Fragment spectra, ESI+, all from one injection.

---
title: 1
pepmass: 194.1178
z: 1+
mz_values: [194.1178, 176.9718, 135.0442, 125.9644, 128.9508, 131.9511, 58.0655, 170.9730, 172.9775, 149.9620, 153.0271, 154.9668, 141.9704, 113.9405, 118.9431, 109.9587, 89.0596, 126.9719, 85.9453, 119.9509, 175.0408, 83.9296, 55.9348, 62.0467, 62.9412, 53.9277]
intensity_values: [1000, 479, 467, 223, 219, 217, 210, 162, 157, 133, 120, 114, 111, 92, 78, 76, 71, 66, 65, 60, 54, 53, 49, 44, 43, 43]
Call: Ion formula probably C11H16NO2+. A better scan would help confirm this. Some main peaks are unassigned, so the spectrum may be mixed. Elutes at 553 s.

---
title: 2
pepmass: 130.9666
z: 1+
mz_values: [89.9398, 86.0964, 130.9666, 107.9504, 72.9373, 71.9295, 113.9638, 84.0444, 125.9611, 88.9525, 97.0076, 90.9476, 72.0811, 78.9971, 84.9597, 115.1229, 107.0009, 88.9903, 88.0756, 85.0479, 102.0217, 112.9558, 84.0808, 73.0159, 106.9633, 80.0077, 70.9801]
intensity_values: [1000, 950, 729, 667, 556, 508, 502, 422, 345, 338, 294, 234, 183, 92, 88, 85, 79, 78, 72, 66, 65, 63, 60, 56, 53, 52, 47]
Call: Reads as iron adduct ion (FeC2H5NO2+). Elutes at 557 s.

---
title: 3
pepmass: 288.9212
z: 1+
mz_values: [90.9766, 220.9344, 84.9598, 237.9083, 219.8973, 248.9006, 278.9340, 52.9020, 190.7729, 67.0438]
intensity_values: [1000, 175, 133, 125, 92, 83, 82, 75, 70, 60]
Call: Reads as inorganic or metal-containing ion. Elutes at 561 s.

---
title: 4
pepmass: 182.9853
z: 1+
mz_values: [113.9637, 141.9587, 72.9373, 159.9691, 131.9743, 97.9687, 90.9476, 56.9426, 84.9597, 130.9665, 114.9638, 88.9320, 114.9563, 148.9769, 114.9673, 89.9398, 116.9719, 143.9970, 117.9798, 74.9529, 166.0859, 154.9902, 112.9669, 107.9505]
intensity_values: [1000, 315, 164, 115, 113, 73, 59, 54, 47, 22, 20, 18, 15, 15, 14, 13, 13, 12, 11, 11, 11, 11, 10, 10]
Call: Reads as inorganic or metal-containing ion. Elutes at 560 s.

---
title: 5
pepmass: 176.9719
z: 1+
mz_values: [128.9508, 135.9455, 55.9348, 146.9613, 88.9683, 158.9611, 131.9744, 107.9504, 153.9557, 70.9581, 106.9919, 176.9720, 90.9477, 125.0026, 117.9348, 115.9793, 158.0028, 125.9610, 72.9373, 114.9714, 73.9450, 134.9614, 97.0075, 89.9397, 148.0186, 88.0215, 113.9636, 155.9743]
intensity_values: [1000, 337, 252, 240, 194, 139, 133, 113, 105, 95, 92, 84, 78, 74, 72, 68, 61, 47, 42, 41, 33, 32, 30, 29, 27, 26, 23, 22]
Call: Reads as inorganic or metal-containing ion. Elutes at 569 s.

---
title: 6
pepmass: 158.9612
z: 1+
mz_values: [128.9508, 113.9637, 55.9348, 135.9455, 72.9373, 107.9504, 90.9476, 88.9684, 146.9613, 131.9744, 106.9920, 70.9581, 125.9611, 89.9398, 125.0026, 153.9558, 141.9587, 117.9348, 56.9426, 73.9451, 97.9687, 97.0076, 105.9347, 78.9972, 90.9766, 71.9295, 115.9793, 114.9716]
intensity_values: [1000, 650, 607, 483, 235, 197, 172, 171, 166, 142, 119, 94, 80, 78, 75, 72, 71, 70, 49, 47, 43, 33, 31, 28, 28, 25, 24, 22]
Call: Reads as inorganic or metal-containing ion. Elutes at 556 s.

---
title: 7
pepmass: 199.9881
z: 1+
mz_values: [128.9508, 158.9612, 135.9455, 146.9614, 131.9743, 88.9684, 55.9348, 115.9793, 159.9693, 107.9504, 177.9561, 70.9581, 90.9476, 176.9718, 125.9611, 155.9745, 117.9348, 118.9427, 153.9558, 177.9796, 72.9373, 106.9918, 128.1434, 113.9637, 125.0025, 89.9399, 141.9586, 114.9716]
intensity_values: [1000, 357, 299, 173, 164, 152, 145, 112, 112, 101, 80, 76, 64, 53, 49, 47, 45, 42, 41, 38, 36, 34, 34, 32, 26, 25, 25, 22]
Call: Reads as inorganic or metal-containing ion. Elutes at 564 s.

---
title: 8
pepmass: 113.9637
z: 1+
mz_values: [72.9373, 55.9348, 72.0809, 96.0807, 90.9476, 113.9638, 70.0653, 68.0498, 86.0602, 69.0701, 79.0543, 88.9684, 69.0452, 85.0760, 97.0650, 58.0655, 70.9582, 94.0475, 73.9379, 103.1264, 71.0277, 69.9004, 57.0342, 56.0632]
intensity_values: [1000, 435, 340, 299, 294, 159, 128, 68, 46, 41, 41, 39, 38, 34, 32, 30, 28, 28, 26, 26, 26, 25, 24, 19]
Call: Reads as iron adduct ion (FeC2H4NO+). A better scan would help confirm this. Elutes at 557 s.

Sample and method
Organism or sample type: Mus sp.
MS platform: Q Exactive
Material: small intestine lumen contents
Project: Mice GI lumen contents
Keywords: Metabolomics, Mice, Mice GI contents
Accession: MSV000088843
